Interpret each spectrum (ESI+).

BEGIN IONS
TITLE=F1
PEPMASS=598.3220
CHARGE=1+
116.0704 12 C5H10NO2+
144.0654 36 C6H10NO3+
158.0811 18 C7H12NO3+
188.0918 6 C8H14NO4+
198.0761 4 C9H12NO4+
199.0838 11 C9H13NO4+•
258.0966 6 C11H16NO6+
276.1077 100 C11H18NO7+
END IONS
Tentative composition C30H48NO11+. This ion alone may not settle the call. Estimated probability 0.71. Elutes at 5.4 min.

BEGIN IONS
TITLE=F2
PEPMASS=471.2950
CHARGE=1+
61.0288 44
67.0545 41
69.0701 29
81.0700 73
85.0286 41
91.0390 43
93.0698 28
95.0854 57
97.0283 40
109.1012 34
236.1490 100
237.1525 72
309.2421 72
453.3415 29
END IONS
The ion at 236.1490 would be the monomer if this is a proton-bound dimer. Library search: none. Formula: undetermined. Neutral losses: C6H10O5 to 309.2421. Small ions: 109.1012 C8H13+, 97.0283 C5H5O2+, 95.0854 C7H11+, 93.0698 C7H9+, 91.0390 C3H7O3+, 85.0286 C4H5O2+, 81.0700 C6H9+, 69.0701 C5H9+, 67.0545 C5H7+, 61.0288 C2H5O2+. Elutes at 5.8 min.

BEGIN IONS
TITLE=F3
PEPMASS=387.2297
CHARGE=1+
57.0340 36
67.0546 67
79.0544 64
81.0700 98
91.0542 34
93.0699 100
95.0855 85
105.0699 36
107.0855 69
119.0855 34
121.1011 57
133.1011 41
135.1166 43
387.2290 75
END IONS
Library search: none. Formula candidates: C20H36O5P+, score 0.17. Small ions: 119.0855 C9H11+, 107.0855 C8H11+, 105.0699 C8H9+, 95.0855 C7H11+, 93.0699 C7H9+, 91.0542 C7H7+, 81.0700 C6H9+, 79.0544 C6H7+, 67.0546 C5H7+, 57.0340 C3H5O+. Possible markers: 91.0542 (benzyl or tropylium). Elutes at 5.8 min.

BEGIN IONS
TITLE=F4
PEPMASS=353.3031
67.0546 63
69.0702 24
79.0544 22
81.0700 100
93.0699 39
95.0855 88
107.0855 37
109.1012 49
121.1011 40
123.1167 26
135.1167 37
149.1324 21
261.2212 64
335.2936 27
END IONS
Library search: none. Formula: undetermined. Neutral losses: H2O to 335.2936. Small ions: 149.1324 C11H17+, 123.1167 C9H15+, 109.1012 C8H13+, 107.0855 C8H11+, 95.0855 C7H11+, 93.0699 C7H9+, 81.0700 C6H9+, 79.0544 C6H7+, 69.0702 C5H9+, 67.0546 C5H7+. Elutes at 5.3 min.

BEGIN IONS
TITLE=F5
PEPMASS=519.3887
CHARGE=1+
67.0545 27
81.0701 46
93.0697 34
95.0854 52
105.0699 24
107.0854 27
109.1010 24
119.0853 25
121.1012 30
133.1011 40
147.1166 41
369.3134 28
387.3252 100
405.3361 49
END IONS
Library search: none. Formula candidates: C28H55O8+, score 0.84. Top candidate: [M+H]+ of C28H54O8. Under C28H55O8+: fragments: 405.3361 C26H45O3+, 387.3252 C26H43O2+, 119.0853 C9H11+, 109.1010 C8H13+, 107.0854 C8H11+, 105.0699 C8H9+, 95.0854 C7H11+, 93.0697 C7H9+, 81.0701 C6H9+, 67.0545 C5H7+. Elutes at 5.7 min.

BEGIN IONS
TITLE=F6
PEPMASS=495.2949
67.0546 66 C5H7+
79.0543 40 C6H7+
81.0699 93 C6H9+
85.0284 56 C4H5O2+
93.0698 73 C7H9+
95.0855 100 C7H11+
97.0284 45 C5H5O2+
105.0696 39 C8H9+
107.0853 46 C8H11+
109.1011 52 C8H13+
119.0855 36 C9H11+
121.1008 49
131.0854 40 C10H11+
133.1011 45
END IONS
Tentative composition C27H43O8+. Estimated probability 0.81. Elutes at 5.9 min.

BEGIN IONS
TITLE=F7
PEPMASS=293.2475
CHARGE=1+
67.0546 66 C5H7+
81.0700 100 C6H9+
93.0699 21 C7H9+
95.0855 95 C7H11+ loss of C12H22O2
107.0855 18 C8H11+ loss of C11H22O2
109.1012 39 C8H13+ loss of C11H20O2
121.1012 18
123.1168 22 C9H15+ loss of C10H18O2
137.1324 22 C10H17+ loss of C9H16O2
151.1117 58 C10H15O+ loss of C9H18O
173.1324 16
177.1276 14 C12H17O+ loss of C7H16O
275.2003 15
293.2467 41 C19H33O2+ (precursor)
END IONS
Tentatively the lipid FA 18:3 methyl ester (C19H32O2, [M+H]+). Estimated probability 0.58. Elutes at 5.8 min.

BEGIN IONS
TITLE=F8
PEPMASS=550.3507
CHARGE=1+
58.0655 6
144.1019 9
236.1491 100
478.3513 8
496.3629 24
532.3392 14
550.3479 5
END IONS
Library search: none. Formula: undetermined. Neutral losses: H2O to 532.3392. Small ions: 144.1019 C7H14NO2+, 58.0655 C3H8N+. Elutes at 5.3 min.

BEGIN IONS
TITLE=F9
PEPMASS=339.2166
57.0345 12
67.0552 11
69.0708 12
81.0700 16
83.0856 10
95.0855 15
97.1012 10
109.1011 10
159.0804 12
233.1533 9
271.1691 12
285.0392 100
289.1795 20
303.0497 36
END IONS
Likely formula C19H30O5 ([M+H]+, ion C19H31O5+). Elutes at 5.8 min.

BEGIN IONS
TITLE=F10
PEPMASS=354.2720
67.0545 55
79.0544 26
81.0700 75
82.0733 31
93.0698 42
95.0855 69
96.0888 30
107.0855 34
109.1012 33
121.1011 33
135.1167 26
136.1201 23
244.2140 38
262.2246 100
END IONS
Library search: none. Formula: undetermined. Small ions: 109.1012 C8H13+, 107.0855 C8H11+, 95.0855 C7H11+, 93.0698 C7H9+, 81.0700 C6H9+, 79.0544 C6H7+, 67.0545 C5H7+. Elutes at 5.8 min.

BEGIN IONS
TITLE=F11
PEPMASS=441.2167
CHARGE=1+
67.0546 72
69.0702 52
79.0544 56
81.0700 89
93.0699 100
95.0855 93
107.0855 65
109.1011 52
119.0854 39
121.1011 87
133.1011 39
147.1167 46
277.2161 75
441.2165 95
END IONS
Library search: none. Formula candidates: C28H29N2O3+, score 0.41; C20H33N4O5S+, score 0.35. Small ions: 119.0854 C9H11+, 109.1011 C8H13+, 107.0855 C8H11+, 95.0855 C7H11+, 93.0699 C7H9+, 81.0700 C6H9+, 79.0544 C6H7+, 69.0702 C5H9+, 67.0546 C5H7+. Elutes at 5.5 min.

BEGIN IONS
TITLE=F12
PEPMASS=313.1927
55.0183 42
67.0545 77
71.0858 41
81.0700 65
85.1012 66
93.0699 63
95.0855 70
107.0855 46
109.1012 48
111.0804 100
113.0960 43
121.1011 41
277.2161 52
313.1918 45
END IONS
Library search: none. Formula candidates: C17H30O3P+, score 0.13. Neutral losses: HCl to 277.2161. Small ions: 113.0960 C7H13O+, 111.0804 C7H11O+, 109.1012 C8H13+, 107.0855 C8H11+, 95.0855 C7H11+, 93.0699 C7H9+, 85.1012 C6H13+, 81.0700 C6H9+, 71.0858 C5H11+, 67.0545 C5H7+, 55.0183 C3H3O+. Elutes at 5.9 min.

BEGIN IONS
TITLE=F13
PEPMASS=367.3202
55.0547 29 C4H7+
67.0545 49 C5H7+
71.0858 58 C5H11+
79.0544 24 C6H7+
81.0700 67 C6H9+
93.0699 28 C7H9+
95.0855 62 C7H11+
97.1012 38 C7H13+
99.0804 36 C6H11O+
107.0854 31 C8H11+
109.1011 31 C8H13+
125.0960 32 C8H13O+
293.2109 100
349.3096 27 C23H41O2+ loss of H2O
END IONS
Likely formula C23H42O3 ([M+H]+, ion C23H43O3+). Estimated probability 0.71. Elutes at 5.6 min.

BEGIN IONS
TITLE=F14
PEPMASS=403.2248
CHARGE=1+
67.0545 64 C5H7+
71.0858 31 C5H11+
81.0700 37 C6H9+
83.0855 28 C6H11+
93.0698 43 C7H9+
95.0854 34 C7H11+
99.0803 27 C6H11O+
107.0854 31 C8H11+
109.1011 100 C8H13+
155.1065 28 C9H15O2+
173.1172 73 C9H17O3+
275.2007 28 C18H27O2+ loss of C7H5NaO
293.2109 34 C18H29O3+ loss of C7H3Na
403.2219 39 C25H32NaO3+ (precursor)
END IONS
Tentative composition C25H32NaO3+. This ion alone may not settle the call. Estimated probability 0.63. Elutes at 5.4 min.

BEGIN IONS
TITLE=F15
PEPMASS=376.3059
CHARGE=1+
67.0546 32 C5H7+
71.0495 42 C4H7O+
71.0859 18 C5H11+
81.0700 36 C6H9+
93.0700 25 C7H9+
95.0856 20 C7H11+
97.1011 16 C7H13+
109.1014 61 C8H13+
125.0962 15 C8H13O+
155.1070 41 C9H15O2+
155.1425 15 C10H19O+
173.1172 100 C9H17O3+
187.1328 68 C10H19O3+ loss of C10H23NO2
203.1281 22 C10H19O4+ loss of C10H23NO
END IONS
Likely formula C20H38O5 ([M+NH4]+, ion C20H42NO5+). Estimated probability 0.88. Elutes at 5.8 min.

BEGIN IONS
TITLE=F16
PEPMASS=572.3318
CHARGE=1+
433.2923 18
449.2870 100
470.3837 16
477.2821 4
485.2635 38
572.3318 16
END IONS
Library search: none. Formula candidates: C27H52NNaO8P+, score 0.55. Top candidate: [M+Na]+ of C27H52NO8P. Under C27H52NNaO8P+: main product ions: 485.2635 C23H43NaO7P+, 470.3837 C27H52NO5+, 433.2923 C24H42NaO5+. Elutes at 5.4 min.

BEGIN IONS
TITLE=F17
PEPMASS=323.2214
81.0700 100 C6H9+
93.0699 49 C7H9+
95.0855 45 C7H11+
109.0647 73 C7H9O+
119.0855 42 C9H11+
121.1012 40
133.1010 51
147.1167 54
171.1166 37 C13H15+ loss of C6H16O4
189.1636 95 C14H21+ loss of C5H10O4
203.1794 35 C15H23+ loss of C4H8O4
213.1636 74 C16H21+ loss of C3H10O4
231.1744 86 C16H23O+ loss of C3H8O3
323.2226 65 C19H31O4+ (precursor)
END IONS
Tentative composition C19H31O4+. Estimated probability 0.78. Elutes at 5.5 min.

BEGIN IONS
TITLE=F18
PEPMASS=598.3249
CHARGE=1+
67.0546 39 C5H7+
81.0700 68 C6H9+
83.0857 22 C6H11+
95.0855 66 C7H11+
109.1012 50 C8H13+
121.1011 35
123.1168 32 C9H15+
135.1168 22
149.1324 22 C11H17+
161.1325 26 C12H17+
163.1481 21 C12H19+
245.2264 93 C18H29+
263.2368 100 C18H31O+
337.2736 53 C21H37O3+
END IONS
Tentatively the lipid SQMG 18:2 (C27H48O11S, [M+NH4]+). Estimated probability 0.57. Elutes at 5.9 min.

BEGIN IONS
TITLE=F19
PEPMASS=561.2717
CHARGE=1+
67.0546 73 C5H7+
73.0286 72 C3H5O2+
79.0544 39 C6H7+
81.0700 100 C6H9+
85.0285 47 C4H5O2+
93.0699 56 C7H9+
95.0855 94 C7H11+
107.0855 39 C8H11+
109.0284 79 C6H5O2+
109.1012 50 C8H13+
111.0440 82 C6H7O2+
121.1011 48
127.0389 58 C6H7O3+
191.0007 44 C6H7O5S+
END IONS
Tentative composition C27H45O10S+. Estimated probability 0.76. Elutes at 5.6 min.

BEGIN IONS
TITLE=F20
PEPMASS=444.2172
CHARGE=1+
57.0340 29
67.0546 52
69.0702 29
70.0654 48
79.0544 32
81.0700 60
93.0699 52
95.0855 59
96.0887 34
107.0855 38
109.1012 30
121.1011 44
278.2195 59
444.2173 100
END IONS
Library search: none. Formula: undetermined. Small ions: 109.1012 C8H13+, 107.0855 C8H11+, 95.0855 C7H11+, 93.0699 C7H9+, 81.0700 C6H9+, 79.0544 C6H7+, 70.0654 C4H8N+, 69.0702 C5H9+, 67.0546 C5H7+, 57.0340 C3H5O+. Possible markers: 70.0654 (proline immonium). Elutes at 5.5 min.

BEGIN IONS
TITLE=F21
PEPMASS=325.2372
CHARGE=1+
67.0545 67 C5H7+
79.0543 42 C6H7+
81.0700 96 C6H9+
93.0698 75 C7H9+
95.0855 76 C7H11+
107.0855 58 C8H11+
109.1011 62 C8H13+
121.1011 89
123.1167 47 C9H15+
135.1167 99
149.1324 47 C11H17+ loss of C8H16O4
159.1167 42 C12H15+ loss of C7H18O4
215.1794 85 C16H23+ loss of C3H10O4
233.1899 100 C16H25O+ loss of C3H8O3
END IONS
Probably MG 16:3, C19H32O4, as [M+H]+. Estimated probability 0.87. Elutes at 5.4 min.

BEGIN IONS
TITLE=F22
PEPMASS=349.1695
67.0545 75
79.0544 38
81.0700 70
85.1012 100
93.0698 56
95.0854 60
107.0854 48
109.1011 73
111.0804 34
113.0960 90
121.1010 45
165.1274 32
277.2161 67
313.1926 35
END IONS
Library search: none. Formula candidates: C17H25N4O2S+, score 0.16. Neutral losses: HCl to 313.1926. Small ions: 165.1274 C11H17O+, 113.0960 C7H13O+, 111.0804 C7H11O+, 109.1011 C8H13+, 107.0854 C8H11+, 95.0854 C7H11+, 93.0698 C7H9+, 85.1012 C6H13+, 81.0700 C6H9+, 79.0544 C6H7+, 67.0545 C5H7+. Elutes at 5.9 min.

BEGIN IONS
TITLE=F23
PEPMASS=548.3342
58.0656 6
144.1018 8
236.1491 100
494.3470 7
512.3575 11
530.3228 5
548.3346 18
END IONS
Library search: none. Formula: undetermined. Neutral losses: HCl to 512.3575. Small ions: 144.1018 C7H14NO2+, 58.0656 C3H8N+. Elutes at 5.6 min.

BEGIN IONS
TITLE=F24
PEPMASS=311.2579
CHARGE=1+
67.0545 27 C5H7+
69.0701 19 C5H9+
71.0858 100 C5H11+
81.0700 52 C6H9+
95.0855 40 C7H11+
97.1012 25 C7H13+
99.0804 91 C6H11O+
107.0854 21 C8H11+
109.1011 22 C8H13+
125.0960 29 C8H13O+ loss of C11H22O2
147.1167 34
163.1479 18 C12H19+ loss of C7H16O3
261.2213 19 C18H29O+ loss of CH6O2
279.2316 46 C18H31O2+ loss of CH4O
END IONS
Tentatively the lipid FA 18:2;O methyl ester (C19H34O3, [M+H]+). Estimated probability 0.65. Elutes at 5.6 min.

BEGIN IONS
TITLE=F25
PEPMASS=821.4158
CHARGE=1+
61.0288 45 C2H5O2+
67.0545 16 C5H7+
69.0339 18 C4H5O+
81.0701 30 C6H9+
85.0285 100 C4H5O2+
91.0389 68 C3H7O3+
93.0700 21 C7H9+
95.0855 25 C7H11+
97.0284 64 C5H5O2+
107.0855 17 C8H11+
127.0388 56 C6H7O3+
145.0493 32 C6H9O4+
261.2217 20 C18H29O+
335.2577 61 C21H35O3+
END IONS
Tentative composition C39H65O18+. Estimated probability 0.56. Elutes at 5.3 min.

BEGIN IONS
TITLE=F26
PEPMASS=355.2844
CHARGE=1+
67.0545 51 C5H7+
69.0702 48 C5H9+
81.0700 100 C6H9+
83.0856 43 C6H11+
95.0855 96 C7H11+
97.1012 32 C7H13+
109.1011 62 C8H13+
121.1011 48
123.1167 40 C9H15+
133.1010 31
149.1324 30 C11H17+
245.2263 74 C18H29+ loss of C3H10O4
263.2368 71 C18H31O+ loss of C3H8O3
337.2736 48 C21H37O3+ loss of H2O
END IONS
Likely formula C21H38O4 ([M+H]+, ion C21H39O4+). Estimated probability 0.97. Elutes at 5.8 min.

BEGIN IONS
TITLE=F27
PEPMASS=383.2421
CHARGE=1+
67.0546 76 C5H7+
81.0700 41 C6H9+
83.0856 23 C6H11+
93.0699 40 C7H9+
95.0855 39 C7H11+
107.0854 27 C8H11+
109.1012 100 C8H13+
119.0856 25 C9H11+
137.0596 49 C8H9O2+
147.1168 24
277.1793 37 C17H25O3+ loss of C4H10O3
291.1960 24 C18H27O3+ loss of C3H8O3
295.1514 65
383.2409 53 C21H35O6+ (precursor)
END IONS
Tentative composition C21H35O6+. Estimated probability 0.57. Elutes at 5.4 min.

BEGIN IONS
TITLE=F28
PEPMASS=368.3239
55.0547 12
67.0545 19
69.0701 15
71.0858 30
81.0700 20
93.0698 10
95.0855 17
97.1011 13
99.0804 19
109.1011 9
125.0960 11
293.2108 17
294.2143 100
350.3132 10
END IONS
Composition C23H43O3+; not identified further. What was isolated is the M+1 isotope of that ion. Estimated probability 0.92. Elutes at 5.6 min.

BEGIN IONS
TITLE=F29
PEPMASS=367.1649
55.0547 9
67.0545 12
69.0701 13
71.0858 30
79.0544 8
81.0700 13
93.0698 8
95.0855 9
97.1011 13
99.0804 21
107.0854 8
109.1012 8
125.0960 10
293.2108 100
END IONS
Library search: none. Formula: undetermined. Small ions: 125.0960 C8H13O+, 109.1012 C8H13+, 107.0854 C8H11+, 99.0804 C6H11O+, 97.1011 C7H13+, 95.0855 C7H11+, 93.0698 C7H9+, 81.0700 C6H9+, 79.0544 C6H7+, 71.0858 C5H11+, 69.0701 C5H9+, 67.0545 C5H7+, 55.0547 C4H7+. Elutes at 5.6 min.

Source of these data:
Source given for the study: environmental samples
Acquired on: Q Exactive
Study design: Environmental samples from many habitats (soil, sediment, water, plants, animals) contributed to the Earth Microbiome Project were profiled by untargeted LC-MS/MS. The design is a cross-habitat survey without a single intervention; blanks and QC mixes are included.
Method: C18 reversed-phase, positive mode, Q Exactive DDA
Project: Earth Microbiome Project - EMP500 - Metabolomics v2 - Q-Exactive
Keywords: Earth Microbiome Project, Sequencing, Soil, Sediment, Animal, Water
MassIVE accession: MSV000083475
